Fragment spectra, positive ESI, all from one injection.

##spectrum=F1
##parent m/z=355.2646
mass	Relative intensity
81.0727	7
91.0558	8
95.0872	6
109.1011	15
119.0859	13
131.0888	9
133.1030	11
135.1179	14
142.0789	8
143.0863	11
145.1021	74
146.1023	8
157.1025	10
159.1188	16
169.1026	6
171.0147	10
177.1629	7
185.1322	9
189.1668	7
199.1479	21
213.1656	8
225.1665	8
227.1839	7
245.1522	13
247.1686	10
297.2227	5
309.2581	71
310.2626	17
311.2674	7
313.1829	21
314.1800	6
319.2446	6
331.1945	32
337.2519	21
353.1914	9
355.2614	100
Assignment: Low-mass fragments fit 169.1026 C13H13+, 159.1188 C12H15+, 157.1025 C12H13+, 145.1021 C11H13+, 143.0863 C11H11+, 135.1179 C10H15+, 133.1030 C10H13+, 119.0859 C9H11+, 109.1011 C8H13+. No confident formula. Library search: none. Retention time: 3.8 min.

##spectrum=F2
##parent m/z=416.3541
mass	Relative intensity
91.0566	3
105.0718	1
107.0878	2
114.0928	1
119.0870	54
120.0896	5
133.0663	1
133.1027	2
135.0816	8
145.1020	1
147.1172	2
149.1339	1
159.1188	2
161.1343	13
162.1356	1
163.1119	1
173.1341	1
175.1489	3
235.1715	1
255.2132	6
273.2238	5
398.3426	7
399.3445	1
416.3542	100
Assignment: Likely Tomatidine, CC1CCC2(NC1)OC1CC3C4CCC5CC(O)CCC5(C)C4CCC3(C)C1C2C or a close isomer (C27H45NO2, [M+H]+). Retention time: 3.9 min.
Annotated peaks: m/z 416.3542 C27H46NO2+ precursor; m/z 398.3426 C27H44NO+; m/z 273.2238 C19H29O+; m/z 255.2132 C19H27+; m/z 175.1489 C13H19+; m/z 161.1343 C12H17+; m/z 159.1188 C12H15+; m/z 147.1172 C11H15+; m/z 135.0816 C9H11O+; m/z 119.0870 C9H11+
Chance of each structure for C27H45NO2 [M+H]+: 48% Tomatidine, CC1CCC2(NC1)OC1CC3C4CCC5CC(O)CCC5(C)C4CCC3(C)C1C2C; 6% CC1=C(CCC(C)CN)OC2CC3C4CCC5CC(O)CCC5(C)C4CCC3(C)C12; 46% something else

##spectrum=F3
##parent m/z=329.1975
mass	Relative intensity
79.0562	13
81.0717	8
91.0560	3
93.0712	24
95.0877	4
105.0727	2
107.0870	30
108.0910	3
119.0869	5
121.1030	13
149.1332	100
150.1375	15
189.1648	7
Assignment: C17H29O6+; most likely C17H28O6 as [M+H]+. No structure assigned. Likely class: Carboxylic acids and derivatives. Retention time: 3.8 min.
Annotated peaks: m/z 189.1648 C14H21+; m/z 149.1332 C11H17+; m/z 121.1030 C9H13+; m/z 119.0869 C9H11+; m/z 107.0870 C8H11+; m/z 93.0712 C7H9+

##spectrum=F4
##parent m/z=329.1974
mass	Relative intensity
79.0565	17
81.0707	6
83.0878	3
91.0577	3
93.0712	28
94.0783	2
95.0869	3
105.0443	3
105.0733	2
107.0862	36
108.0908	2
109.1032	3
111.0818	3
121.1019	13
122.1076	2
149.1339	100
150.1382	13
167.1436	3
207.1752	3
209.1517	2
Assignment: C17H29O6+; most likely C17H28O6 as [M+H]+. No structure assigned. Likely class: Carboxylic acids and derivatives. Retention time: 3.8 min.
Annotated peaks: m/z 149.1339 C11H17+; m/z 121.1019 C9H13+; m/z 107.0862 C8H11+; m/z 93.0712 C7H9+; m/z 81.0707 C6H9+

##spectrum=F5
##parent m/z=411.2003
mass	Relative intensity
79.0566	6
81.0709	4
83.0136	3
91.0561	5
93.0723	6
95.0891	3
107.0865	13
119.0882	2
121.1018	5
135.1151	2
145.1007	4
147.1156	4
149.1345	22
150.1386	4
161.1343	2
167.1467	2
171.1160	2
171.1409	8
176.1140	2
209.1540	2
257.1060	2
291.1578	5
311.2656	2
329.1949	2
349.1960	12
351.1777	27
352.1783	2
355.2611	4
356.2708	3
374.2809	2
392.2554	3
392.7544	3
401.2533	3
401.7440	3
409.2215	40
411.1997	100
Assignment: The ion is C19H32NaO8+. A better scan would help confirm this. Retention time: 3.8 min.

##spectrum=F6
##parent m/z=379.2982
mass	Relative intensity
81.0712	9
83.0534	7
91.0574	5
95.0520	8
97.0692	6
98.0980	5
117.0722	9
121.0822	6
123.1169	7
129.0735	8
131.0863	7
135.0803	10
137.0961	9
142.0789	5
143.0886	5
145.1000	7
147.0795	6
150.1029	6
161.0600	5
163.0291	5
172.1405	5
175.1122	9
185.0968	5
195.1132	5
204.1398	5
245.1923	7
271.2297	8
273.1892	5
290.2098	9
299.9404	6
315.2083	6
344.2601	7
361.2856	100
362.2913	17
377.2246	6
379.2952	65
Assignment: Ranked ion formulas (unconfirmed): C22H39N2O3+ (score 0.68, explains 50%). If right, neutral C22H38N2O3, [M+H]+. Assuming C22H39N2O3+: fragments: 361.2856 C22H37N2O2+, 344.2601 C22H34NO2+, 271.2297 C16H31O3+, 245.1923 C17H25O+, 204.1398 C13H18NO+, 195.1132 C10H15N2O2+, 185.0968 C13H13O+, 175.1122 C12H15O+, 161.0600 C10H9O2+, 137.0961 C9H13O+, 131.0863 C10H11+, 123.1169 C9H15+, 98.0980 C6H12N+, 81.0712 C6H9+. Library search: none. Retention time: 3.7 min.

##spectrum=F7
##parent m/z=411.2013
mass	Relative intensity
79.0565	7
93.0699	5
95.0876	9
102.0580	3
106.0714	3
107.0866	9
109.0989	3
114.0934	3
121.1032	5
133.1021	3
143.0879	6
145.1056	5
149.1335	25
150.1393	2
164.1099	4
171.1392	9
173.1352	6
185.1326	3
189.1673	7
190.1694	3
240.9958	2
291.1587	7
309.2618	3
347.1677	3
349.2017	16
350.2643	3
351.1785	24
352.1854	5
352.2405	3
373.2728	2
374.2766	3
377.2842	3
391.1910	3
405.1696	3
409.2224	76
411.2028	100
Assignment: C19H32NaO8+; most likely C19H32O8 as [M+Na]+. No structure assigned. Retention time: 3.7 min.

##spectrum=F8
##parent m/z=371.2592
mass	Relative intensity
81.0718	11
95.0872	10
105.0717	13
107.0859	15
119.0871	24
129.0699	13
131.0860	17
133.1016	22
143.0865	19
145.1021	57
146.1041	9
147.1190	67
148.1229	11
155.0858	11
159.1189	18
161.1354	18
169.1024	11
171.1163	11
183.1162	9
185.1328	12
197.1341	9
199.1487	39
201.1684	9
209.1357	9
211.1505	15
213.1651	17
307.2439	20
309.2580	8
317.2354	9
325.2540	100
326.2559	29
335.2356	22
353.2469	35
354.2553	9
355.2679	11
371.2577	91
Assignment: Precursor loses CH2O2 to 325.2540, CH2O2 + H2O to 307.2439. Low-mass fragments fit 169.1024 C13H13+, 155.0858 C12H11+, 145.1021 C11H13+, 143.0865 C11H11+, 133.1016 C10H13+, 131.0860 C10H11+, 129.0699 C10H9+, 119.0871 C9H11+, 107.0859 C8H11+. No confident formula. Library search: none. Retention time: 3.8 min.

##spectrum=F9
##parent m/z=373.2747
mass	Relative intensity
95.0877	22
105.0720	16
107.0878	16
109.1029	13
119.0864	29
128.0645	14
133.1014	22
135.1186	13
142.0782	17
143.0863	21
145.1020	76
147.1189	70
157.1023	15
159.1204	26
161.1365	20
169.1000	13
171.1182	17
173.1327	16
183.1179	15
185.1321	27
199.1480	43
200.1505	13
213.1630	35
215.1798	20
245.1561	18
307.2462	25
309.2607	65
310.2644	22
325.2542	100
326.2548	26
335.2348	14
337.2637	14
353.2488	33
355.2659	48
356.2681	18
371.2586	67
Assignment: The ion is C24H37O3+. Retention time: 3.8 min.

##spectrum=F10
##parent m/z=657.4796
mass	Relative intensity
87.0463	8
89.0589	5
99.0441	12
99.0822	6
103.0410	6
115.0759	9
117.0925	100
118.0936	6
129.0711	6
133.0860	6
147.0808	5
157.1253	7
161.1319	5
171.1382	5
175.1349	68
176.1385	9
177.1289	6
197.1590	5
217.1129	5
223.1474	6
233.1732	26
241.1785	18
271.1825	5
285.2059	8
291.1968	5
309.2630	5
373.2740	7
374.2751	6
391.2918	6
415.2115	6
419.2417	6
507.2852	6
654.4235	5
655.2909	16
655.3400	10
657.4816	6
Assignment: [M+H]+ of C33H68O12, probably PPG (11), CC(O)COC(C)COC(C)COC(C)COC(C)COC(C)COC(C)COC(C)COC(C)COC(C)COC(C)CO. Retention time: 3.7 min.
Annotated peaks: m/z 657.4816 C33H69O12+ precursor; m/z 291.1968 C18H27O3+; m/z 177.1289 C12H17O+; m/z 175.1349 C9H19O3+; m/z 171.1382 C10H19O2+; m/z 147.0808 C10H11O+; m/z 133.0860 C6H13O3+; m/z 129.0711 C10H9+; m/z 117.0925 C6H13O2+; m/z 115.0759 C6H11O2+; m/z 99.0441 C5H7O2+
Chance of each structure for C33H68O12 [M+H]+: 85% PPG (11), CC(O)COC(C)COC(C)COC(C)COC(C)COC(C)COC(C)COC(C)COC(C)COC(C)COC(C)CO; 15% something else

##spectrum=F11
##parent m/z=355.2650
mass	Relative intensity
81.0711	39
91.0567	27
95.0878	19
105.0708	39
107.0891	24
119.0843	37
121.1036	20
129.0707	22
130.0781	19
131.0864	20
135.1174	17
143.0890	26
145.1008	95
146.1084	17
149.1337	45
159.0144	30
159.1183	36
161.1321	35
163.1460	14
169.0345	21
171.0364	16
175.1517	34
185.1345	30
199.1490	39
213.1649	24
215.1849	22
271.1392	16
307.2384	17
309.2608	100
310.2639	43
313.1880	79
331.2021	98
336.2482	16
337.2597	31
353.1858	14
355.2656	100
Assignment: The ion is C24H35O2+. Retention time: 3.8 min.

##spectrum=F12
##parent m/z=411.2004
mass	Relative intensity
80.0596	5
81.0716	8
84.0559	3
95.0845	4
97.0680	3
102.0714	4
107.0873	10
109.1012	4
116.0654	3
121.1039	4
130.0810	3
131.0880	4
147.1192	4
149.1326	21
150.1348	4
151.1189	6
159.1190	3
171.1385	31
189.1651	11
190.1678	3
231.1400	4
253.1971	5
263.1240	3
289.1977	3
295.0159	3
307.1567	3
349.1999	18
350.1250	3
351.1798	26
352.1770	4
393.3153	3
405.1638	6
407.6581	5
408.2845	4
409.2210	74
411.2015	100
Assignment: C19H32NaO8+; most likely C19H32O8 as [M+Na]+. No structure assigned. Retention time: 3.7 min.
Annotated peaks: m/z 411.2015 C19H32NaO8+ precursor; m/z 351.1798 C17H28NaO6+; m/z 349.1999 C18H30NaO5+; m/z 307.1567 C17H23O5+; m/z 189.1651 C14H21+; m/z 171.1385 C10H19O2+; m/z 149.1326 C11H17+; m/z 109.1012 C8H13+

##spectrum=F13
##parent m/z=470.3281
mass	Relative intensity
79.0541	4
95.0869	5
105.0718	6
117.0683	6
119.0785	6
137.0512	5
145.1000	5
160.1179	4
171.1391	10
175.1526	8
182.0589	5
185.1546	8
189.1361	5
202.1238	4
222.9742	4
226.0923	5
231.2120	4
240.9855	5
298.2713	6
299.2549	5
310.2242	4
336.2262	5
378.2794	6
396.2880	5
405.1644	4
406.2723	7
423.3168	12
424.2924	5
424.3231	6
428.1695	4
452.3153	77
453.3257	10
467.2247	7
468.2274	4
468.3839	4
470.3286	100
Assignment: Best ion formula, uncertain: C29H44NO4+. Retention time: 3.9 min.

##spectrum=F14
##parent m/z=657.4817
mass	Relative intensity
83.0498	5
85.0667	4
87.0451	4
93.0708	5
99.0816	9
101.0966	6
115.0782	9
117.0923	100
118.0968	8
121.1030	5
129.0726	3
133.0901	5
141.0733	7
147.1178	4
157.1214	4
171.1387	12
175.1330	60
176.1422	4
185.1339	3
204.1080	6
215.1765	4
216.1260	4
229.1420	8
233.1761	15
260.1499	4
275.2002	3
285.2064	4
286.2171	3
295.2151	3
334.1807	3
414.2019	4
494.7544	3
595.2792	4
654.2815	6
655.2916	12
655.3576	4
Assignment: [M+H]+ of C33H68O12, probably PPG (11), CC(O)COC(C)COC(C)COC(C)COC(C)COC(C)COC(C)COC(C)COC(C)COC(C)COC(C)CO. Retention time: 3.7 min.
Annotated peaks: m/z 233.1761 C12H25O4+; m/z 171.1387 C10H19O2+; m/z 121.1030 C9H13+; m/z 117.0923 C6H13O2+; m/z 101.0966 C6H13O+; m/z 99.0816 C6H11O+; m/z 93.0708 C7H9+; m/z 83.0498 C5H7O+
Chance of each structure for C33H68O12 [M+H]+: 83% PPG (11), CC(O)COC(C)COC(C)COC(C)COC(C)COC(C)COC(C)COC(C)COC(C)COC(C)COC(C)CO; 17% something else

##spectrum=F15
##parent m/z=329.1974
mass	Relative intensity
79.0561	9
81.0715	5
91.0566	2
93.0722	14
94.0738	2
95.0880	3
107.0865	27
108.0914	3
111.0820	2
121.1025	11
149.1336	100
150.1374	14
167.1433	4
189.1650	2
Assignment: C17H29O6+; most likely C17H28O6 as [M+H]+. No structure assigned. A better scan would help confirm this. Retention time: 3.8 min.
Annotated peaks: m/z 149.1336 C11H17+; m/z 121.1025 C9H13+; m/z 107.0865 C8H11+

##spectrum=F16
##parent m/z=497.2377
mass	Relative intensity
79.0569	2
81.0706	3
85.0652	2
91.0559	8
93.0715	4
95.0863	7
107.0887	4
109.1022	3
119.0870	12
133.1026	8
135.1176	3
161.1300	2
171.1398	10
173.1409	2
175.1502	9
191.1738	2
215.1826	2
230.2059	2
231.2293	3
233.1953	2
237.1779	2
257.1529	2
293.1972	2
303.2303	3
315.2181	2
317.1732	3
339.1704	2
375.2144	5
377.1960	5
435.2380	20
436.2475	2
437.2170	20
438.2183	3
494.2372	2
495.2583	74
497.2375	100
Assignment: Best ion formula, uncertain: C23H38NaO10+. Retention time: 3.9 min.

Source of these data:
Organism: Homo sapiens
Mass spectrometer: maXis
Material: feces (swab extract)
Extract: 90% ethanol-water
Data set: AMG Veg 500 09222016
